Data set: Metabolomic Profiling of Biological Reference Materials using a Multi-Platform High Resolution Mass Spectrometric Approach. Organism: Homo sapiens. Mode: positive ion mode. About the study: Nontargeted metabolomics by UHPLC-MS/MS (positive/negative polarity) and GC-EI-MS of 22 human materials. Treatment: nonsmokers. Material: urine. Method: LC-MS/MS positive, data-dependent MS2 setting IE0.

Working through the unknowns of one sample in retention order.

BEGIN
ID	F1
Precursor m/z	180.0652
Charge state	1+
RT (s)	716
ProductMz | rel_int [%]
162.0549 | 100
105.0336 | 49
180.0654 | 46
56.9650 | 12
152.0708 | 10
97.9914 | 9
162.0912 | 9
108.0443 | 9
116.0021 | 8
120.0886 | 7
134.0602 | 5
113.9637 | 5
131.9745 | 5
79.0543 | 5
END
Ion C9H10NO3+, likely [M+H]+ of C9H9NO3; structure open. (p = 0.85).
Possible structures for C9H9NO3 [M+H]+ (probability): Adrenochrome, CN1CC(O)C2=CC(=O)C(=O)C=C21 (32%); 3-hydroxy-2-methyl-2,3-dihydro-1H-indole-5,6-dione, CC1NC2=CC(=O)C(=O)C=C2C1O (7%); CN1C(=O)C2C3C=CC3(O)C2C1=O (7%); none of these (54%)
Annotated peaks: 180.0654 = C9H10NO3+ (precursor); 162.0549 = C9H8NO2+ loss of H2O; 152.0708 = C8H10NO2+ loss of CO; 134.0602 = C8H8NO+ loss of CH2O2; 108.0443 = C6H6NO+ loss of C3H4O2; 105.0336 = C7H5O+ loss of C2H5NO2; 79.0543 = C6H7+

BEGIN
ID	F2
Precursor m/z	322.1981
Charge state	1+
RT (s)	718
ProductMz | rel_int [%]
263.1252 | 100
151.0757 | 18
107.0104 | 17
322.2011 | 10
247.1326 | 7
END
Tentative composition C16H29NNaO4+. (p = 0.65).
Annotated peaks: 322.2011 = C16H29NNaO4+ (precursor); 263.1252 = C13H20NaO4+ loss of C3H9N; 151.0757 = C9H11O2+; 107.0104 = C4H4NaO2+

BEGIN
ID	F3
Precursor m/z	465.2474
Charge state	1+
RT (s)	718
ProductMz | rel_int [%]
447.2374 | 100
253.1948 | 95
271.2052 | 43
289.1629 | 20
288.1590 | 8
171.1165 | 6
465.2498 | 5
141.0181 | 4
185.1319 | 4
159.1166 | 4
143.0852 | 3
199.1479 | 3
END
Tentative composition C25H37O8+. (p = 0.58).
Annotated peaks: 465.2498 = C25H37O8+ (precursor); 447.2374 = C25H35O7+ loss of H2O; 271.2052 = C19H27O+; 253.1948 = C19H25+; 185.1319 = C14H17+; 171.1165 = C13H15+; 141.0181 = C6H5O4+

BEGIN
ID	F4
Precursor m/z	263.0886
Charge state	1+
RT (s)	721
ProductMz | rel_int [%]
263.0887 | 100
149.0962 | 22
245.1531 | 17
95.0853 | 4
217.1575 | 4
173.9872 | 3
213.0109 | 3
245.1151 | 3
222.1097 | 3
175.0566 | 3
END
Tentative composition C12H16NaO5+.

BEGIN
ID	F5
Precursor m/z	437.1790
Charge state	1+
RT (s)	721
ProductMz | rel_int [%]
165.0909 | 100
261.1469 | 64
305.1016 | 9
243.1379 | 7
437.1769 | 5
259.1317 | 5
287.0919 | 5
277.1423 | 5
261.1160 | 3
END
Losses from the precursor: C6H8O6 to 261.1469. Formula candidates: C21H26N4NaO5+, score 0.09.

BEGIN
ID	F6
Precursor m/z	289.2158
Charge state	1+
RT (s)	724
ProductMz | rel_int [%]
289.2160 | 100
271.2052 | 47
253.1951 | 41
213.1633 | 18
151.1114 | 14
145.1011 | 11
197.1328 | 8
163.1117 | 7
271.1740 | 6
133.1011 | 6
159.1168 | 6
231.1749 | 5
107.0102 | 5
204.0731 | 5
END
Tentatively Dehydroepiandrosterone, CC12CCC3C(CC=C4CC(O)CCC43C)C1CCC2=O or a related isomer (C19H28O2, [M+H]+). (p = 0.63).
Possible structures for C19H28O2 [M+H]+ (probability): Dehydroepiandrosterone, CC12CCC3C(CC=C4CC(O)CCC43C)C1CCC2=O (40%); CC12CCC3C(CCC4=CCC(O)CC43C)C1CCC2=O (8%); CC1(O)CCC2C(=CCC3C2CCC2(C)C(=O)CCC32)C1 (7%); none of these (45%)
Annotated peaks: 289.2160 = C19H29O2+ (precursor); 271.2052 = C19H27O+ loss of H2O; 253.1951 = C19H25+ loss of 2 H2O; 231.1749 = C16H23O+ loss of C3H6O; 213.1633 = C16H21+ loss of C3H8O2; 163.1117 = C11H15O+; 159.1168 = C12H15+; 151.1114 = C10H15O+; 145.1011 = C11H13+; 133.1011 = C10H13+

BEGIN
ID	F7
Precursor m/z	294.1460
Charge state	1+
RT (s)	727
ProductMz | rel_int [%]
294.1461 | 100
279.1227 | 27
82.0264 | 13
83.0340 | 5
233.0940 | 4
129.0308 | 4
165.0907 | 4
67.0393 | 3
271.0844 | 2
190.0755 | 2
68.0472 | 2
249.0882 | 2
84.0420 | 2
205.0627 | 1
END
Tentative composition C17H21NNaO2+. (p = 0.51).
Annotated peaks: 294.1461 = C17H21NNaO2+ (precursor); 279.1227 = C16H18NNaO2+•; 249.0882 = C15H14NaO2+ loss of C2H7N; 233.0940 = C15H14NaO+ loss of C2H7NO; 205.0627 = C13H10NaO+ loss of C4H11NO; 165.0907 = C10H13O2+; 129.0308 = C7H6NaO+; 84.0420 = C2H7NNaO+; 82.0264 = C2H5NNaO+; 68.0472 = C2H7NNa+

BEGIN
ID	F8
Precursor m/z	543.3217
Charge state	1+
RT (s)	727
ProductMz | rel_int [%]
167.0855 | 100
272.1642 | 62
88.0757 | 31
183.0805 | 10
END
Tentative composition C34H43N2O4+. Class: Benzene and substituted derivatives. (p = 0.69).
Annotated peaks: 272.1642 = C17H22NO2+; 183.0805 = C13H11O+; 167.0855 = C13H11+; 88.0757 = C4H10NO+
